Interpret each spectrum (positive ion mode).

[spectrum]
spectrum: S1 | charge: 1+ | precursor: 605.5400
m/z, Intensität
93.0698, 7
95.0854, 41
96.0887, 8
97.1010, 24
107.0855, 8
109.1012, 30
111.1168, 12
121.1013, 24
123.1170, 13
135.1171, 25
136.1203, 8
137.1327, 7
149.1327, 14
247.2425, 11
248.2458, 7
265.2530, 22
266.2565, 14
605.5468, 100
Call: Low-mass fragments fit 149.1327 C11H17+, 137.1327 C10H17+, 135.1171 C10H15+, 123.1170 C9H15+, 121.1013 C9H13+, 111.1168 C8H15+, 109.1012 C8H13+, 107.0855 C8H11+, 97.1010 C7H13+, 95.0854 C7H11+, 93.0698 C7H9+. Tentative formulas, best first: C41H69N2O+ (77% of fragment height). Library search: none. Retention 1698 s.

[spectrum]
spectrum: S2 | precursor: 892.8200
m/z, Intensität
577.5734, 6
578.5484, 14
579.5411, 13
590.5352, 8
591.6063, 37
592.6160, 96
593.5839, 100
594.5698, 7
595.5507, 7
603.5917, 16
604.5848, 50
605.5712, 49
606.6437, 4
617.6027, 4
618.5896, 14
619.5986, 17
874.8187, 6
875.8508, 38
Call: Tentative composition C56H108NO6+. The selected precursor is its M+2 isotope peak. Retention 1708 s.

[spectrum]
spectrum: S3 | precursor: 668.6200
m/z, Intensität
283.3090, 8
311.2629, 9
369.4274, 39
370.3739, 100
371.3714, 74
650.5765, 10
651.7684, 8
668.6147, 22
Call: Tentative composition C41H82NO5+. A better scan would help confirm this. Retention 1715 s.

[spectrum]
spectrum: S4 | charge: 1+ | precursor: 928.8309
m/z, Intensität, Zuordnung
601.5844, 52, 
603.5573, 29, C36H75O6+
627.6358, 8, 
629.5972, 96, 
631.5998, 43, C42H79O3+
655.6226, 6, C41H83O5+
893.8439, 10, 
911.8644, 100, 
Call: Tentative composition C59H110NO6+. Estimated probability 0.52. Retention 1700 s.

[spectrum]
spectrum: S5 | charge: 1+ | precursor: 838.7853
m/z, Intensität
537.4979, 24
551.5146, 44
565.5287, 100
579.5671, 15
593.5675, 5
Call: The ion is C52H104NO6+. A better scan would help confirm this. Retention 1707 s.

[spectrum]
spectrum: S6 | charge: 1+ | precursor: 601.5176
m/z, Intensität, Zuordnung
93.0698, 17, C7H9+
95.0854, 58, C7H11+
97.1010, 18, C7H13+
107.0855, 17, C8H11+
109.1012, 42, C8H13+
111.1169, 10, C8H15+
121.1013, 34, C9H13+
123.1169, 24, C9H15+
133.1013, 11, C10H13+
135.1170, 32, C10H15+
137.1327, 12, C10H17+
149.1327, 17, C11H17+
161.1328, 9, C12H17+
163.1484, 12, C12H19+
175.1483, 9, C13H19+
263.2375, 18, C18H31O+
265.2531, 12, C18H33O+
601.5193, 100, precursor
Call: C39H69O4+; most likely C39H70O5 as [M+H-H2O]+. No structure assigned. Estimated probability 0.85. Retention 1677 s.

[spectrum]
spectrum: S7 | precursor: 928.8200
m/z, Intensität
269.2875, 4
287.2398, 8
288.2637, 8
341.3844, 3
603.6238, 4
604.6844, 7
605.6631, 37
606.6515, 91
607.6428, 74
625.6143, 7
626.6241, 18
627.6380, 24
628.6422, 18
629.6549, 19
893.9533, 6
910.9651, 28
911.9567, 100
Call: Tentative composition C59H108NO6+. The selected precursor is its M+2 isotope peak. Retention 1690 s.

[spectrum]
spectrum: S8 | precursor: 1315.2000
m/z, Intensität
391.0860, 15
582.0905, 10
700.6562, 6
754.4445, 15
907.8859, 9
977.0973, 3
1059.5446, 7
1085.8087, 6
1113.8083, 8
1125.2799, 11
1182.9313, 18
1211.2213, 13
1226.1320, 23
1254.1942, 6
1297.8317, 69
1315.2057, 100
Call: Tentative composition C90H156NO4+. This ion alone may not settle the call. Retention 1716 s.

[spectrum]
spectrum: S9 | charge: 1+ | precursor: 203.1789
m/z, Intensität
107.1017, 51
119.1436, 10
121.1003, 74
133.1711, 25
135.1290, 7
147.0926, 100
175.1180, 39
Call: Tentative composition C15H23+. A better scan would help confirm this. Some main peaks are unassigned, so the spectrum may be mixed. Retention 1723 s.

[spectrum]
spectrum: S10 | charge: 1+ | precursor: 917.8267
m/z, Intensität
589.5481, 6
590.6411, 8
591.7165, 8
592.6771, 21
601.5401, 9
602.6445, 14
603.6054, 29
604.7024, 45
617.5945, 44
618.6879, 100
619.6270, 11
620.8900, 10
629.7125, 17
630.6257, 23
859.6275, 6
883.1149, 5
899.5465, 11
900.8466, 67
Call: Tentative composition C57H109N2O6+. This ion alone may not settle the call. Retention 1703 s.

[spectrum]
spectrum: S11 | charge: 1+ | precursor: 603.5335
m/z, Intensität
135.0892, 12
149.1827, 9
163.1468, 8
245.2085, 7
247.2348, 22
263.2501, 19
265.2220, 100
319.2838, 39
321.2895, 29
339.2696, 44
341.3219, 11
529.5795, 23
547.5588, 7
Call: Tentative composition C39H71O4+. A better scan would help confirm this. Retention 1702 s.

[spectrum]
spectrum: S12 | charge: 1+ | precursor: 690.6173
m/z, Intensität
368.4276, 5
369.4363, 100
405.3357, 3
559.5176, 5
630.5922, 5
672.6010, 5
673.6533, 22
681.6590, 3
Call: Tentative composition C47H80NO2+. A better scan would help confirm this. Some main peaks are unassigned, so the spectrum may be mixed. Retention 1705 s.

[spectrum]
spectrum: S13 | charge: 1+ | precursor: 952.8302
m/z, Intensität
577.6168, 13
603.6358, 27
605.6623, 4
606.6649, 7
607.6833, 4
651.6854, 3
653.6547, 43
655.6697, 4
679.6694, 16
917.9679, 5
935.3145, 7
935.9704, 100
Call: The ion is C61H110NO6+. A better scan would help confirm this. Some main peaks are unassigned, so the spectrum may be mixed. Retention 1681 s.

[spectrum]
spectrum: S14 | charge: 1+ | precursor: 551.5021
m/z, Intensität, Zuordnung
95.0853, 52, C7H11+
97.1009, 16, C7H13+
109.1011, 38, C8H13+
111.1167, 7, C8H15+
123.1169, 22, C9H15+
125.1325, 3, C9H17+
137.1326, 10, C10H17+
151.1484, 4, C11H19+
165.1641, 3, C12H21+
221.2266, 6, C16H29+
239.2372, 26, C16H31O+
551.5039, 100, precursor
Call: The ion is C35H67O4+. Estimated probability 1.00. Retention 1695 s.

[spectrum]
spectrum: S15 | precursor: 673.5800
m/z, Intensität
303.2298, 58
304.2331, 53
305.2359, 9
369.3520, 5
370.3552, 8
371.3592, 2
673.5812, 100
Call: The ion is C45H76NaO2+. The selected precursor is its M+2 isotope peak. Retention 1723 s.

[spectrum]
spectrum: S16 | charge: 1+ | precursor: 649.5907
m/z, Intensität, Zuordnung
95.0854, 10, C7H11+
109.1012, 9, C8H13+
121.1012, 5, C9H13+
123.1169, 6, C9H15+
135.1170, 6, C10H15+
149.1326, 6, C11H17+
301.2894, 6, C22H37+
319.2636, 10, C21H35O2+
321.2792, 9, C21H37O2+
327.3049, 5, C24H39+
333.2789, 11, C22H37O2+
341.3203, 6, C25H41+
347.2950, 8, C23H39O2+
361.3107, 16, C24H41O2+
373.3106, 15, C25H41O2+
387.3264, 9, C26H43O2+
441.3732, 8, C30H49O2+
649.5925, 100, precursor
Call: A weak lead: CE 18:2, C45H76O2, [M+H]+. Estimated probability 0.51. Retention 1721 s.

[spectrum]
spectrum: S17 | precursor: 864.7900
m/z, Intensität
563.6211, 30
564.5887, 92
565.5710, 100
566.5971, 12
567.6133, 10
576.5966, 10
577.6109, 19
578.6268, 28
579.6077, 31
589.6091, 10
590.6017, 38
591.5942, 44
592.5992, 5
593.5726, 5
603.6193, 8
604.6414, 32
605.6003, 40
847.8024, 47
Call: Tentative composition C54H104NO6+. The selected precursor is its M+2 isotope peak. Retention 1680 s.

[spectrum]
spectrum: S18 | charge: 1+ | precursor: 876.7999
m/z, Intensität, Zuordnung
575.5868, 7, 
577.5449, 100, 
579.5221, 9, 
603.5490, 61, 
859.7963, 14, C55H105NO5+•
Call: The ion is C55H106NO6+. A better scan would help confirm this. Estimated probability 0.96. Retention 1699 s.

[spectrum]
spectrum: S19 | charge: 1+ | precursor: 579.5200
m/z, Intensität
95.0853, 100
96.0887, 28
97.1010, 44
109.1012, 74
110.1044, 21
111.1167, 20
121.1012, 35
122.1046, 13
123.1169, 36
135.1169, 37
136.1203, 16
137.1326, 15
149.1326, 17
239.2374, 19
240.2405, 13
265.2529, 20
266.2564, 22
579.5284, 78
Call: Low-mass fragments fit 149.1326 C11H17+, 137.1326 C10H17+, 135.1169 C10H15+, 123.1169 C9H15+, 121.1012 C9H13+, 111.1167 C8H15+, 109.1012 C8H13+, 97.1010 C7H13+, 95.0853 C7H11+. Formula: undetermined. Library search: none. Retention 1697 s.

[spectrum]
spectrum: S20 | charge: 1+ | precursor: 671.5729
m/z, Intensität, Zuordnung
135.1169, 3, 
147.1171, 5, C11H15+
161.1327, 5, C12H17+
303.2298, 100, C18H32NaO2+
304.2333, 15, 
369.3521, 15, C27H45+
370.3553, 4, 
671.5749, 79, precursor
Call: A weak lead: CE 18:2, C45H76O2, [M+Na]+. Estimated probability 0.57. Retention 1712 s.

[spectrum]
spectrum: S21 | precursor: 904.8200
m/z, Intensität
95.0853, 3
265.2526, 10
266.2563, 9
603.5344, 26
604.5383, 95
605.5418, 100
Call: Tentative composition C57H108NO6+. The selected precursor is its M+2 isotope peak. Retention 1693 s.

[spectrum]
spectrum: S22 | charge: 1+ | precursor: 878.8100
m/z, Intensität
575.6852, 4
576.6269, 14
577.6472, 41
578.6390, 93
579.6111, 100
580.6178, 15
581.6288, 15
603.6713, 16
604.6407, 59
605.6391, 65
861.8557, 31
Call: Tentative composition C55H106NO6+. The selected precursor is its M+2 isotope peak. Retention 1701 s.

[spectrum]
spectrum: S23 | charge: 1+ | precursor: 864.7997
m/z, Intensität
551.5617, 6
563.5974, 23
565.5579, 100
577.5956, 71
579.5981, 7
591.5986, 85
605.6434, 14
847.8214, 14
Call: The ion is C54H106NO6+. A better scan would help confirm this. Retention 1714 s.

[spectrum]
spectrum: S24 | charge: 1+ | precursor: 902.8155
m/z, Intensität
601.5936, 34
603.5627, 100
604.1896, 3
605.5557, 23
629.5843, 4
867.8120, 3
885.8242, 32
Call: The ion is C57H108NO6+. A better scan would help confirm this. Retention 1699 s.

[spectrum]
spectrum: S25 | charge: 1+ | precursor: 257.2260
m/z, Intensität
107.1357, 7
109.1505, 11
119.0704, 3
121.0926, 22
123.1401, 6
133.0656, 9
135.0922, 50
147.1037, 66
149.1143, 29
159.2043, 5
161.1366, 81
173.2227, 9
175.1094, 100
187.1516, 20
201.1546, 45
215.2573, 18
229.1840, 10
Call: The ion is C19H29+. A better scan would help confirm this. Some main peaks are unassigned, so the spectrum may be mixed. Retention 1718 s.

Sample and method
Acquired on: LTQ Velos ETD
Run type: pooled QC
Method: LC-MS/MS lipidomics positive mode
Data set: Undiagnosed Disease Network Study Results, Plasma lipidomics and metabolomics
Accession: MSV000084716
